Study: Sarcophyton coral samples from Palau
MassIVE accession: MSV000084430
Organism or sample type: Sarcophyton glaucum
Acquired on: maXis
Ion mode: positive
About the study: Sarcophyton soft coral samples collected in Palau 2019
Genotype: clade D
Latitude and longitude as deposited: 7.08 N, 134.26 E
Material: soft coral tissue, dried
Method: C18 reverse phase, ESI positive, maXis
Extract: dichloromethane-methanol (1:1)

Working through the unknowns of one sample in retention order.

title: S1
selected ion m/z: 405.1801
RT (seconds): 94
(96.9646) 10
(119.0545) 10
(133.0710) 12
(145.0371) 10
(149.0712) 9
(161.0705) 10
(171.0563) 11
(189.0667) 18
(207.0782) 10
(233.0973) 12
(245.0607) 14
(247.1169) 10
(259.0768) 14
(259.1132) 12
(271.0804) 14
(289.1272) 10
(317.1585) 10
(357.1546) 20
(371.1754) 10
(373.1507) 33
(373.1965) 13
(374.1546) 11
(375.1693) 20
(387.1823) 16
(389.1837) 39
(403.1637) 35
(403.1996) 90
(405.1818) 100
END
Mass differences fit CH2O to 375.1693.

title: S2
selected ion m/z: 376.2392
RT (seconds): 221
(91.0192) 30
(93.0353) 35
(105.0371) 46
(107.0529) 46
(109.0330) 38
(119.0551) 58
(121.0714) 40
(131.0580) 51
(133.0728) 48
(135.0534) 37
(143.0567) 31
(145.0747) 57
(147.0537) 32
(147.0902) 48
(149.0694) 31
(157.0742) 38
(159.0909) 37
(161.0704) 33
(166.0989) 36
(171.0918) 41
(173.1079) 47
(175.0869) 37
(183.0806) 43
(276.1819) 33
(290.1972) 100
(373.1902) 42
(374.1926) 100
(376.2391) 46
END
By mass alone: 173.1079 C11H13N2+, 171.0918 C11H11N2+.

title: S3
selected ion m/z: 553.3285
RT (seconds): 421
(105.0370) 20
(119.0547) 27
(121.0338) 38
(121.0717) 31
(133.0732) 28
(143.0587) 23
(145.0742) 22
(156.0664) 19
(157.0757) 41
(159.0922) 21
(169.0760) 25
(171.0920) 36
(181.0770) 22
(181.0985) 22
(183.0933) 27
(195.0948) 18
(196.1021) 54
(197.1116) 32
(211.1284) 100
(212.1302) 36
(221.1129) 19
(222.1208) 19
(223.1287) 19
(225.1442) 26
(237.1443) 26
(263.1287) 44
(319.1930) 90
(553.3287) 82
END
By mass alone: 171.0920 C11H11N2+, 157.0757 C10H9N2+.

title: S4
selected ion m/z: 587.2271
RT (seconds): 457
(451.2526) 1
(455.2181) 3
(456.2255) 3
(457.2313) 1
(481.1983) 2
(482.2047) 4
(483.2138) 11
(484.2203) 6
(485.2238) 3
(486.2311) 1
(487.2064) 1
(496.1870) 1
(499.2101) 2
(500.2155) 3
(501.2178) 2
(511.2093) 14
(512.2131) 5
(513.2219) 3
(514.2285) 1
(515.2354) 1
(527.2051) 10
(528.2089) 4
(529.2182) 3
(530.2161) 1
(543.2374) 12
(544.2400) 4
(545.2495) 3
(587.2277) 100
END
Mass differences fit CO2 to 543.2374, C2H4O2 to 527.2051.

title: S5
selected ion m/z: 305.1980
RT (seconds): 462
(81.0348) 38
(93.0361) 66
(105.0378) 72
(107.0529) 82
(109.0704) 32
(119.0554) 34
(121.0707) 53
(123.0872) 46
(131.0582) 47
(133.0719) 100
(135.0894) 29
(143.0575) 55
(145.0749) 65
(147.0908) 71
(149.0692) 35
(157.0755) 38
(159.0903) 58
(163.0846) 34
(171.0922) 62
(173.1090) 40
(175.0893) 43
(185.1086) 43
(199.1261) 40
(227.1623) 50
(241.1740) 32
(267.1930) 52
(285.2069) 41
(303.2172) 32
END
By mass alone: 171.0922 C11H11N2+, 157.0755 C10H9N2+.

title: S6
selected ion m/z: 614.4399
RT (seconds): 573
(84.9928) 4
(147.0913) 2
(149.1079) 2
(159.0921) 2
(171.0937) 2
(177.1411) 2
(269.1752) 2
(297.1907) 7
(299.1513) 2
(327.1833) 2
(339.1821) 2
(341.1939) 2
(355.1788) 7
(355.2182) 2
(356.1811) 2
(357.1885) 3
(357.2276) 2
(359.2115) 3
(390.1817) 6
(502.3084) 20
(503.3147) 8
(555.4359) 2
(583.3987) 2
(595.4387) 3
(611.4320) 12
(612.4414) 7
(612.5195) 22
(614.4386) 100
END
By mass alone: 149.1079 C9H13N2+.
